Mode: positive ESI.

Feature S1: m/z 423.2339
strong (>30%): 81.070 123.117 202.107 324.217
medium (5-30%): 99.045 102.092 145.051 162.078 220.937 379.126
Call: Small ions: 102.092 C5H12NO+, 99.045 C5H7O2+, 81.070 C6H9+. Retention 238 s.

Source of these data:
Listed for the study as a whole: Homo sapiens, environmental samples
Mass spectrometer: Orbitrap (Q-Exactive)
Preparation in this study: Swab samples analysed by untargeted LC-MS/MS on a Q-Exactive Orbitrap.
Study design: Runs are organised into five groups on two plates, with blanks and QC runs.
Material: swab
MassIVE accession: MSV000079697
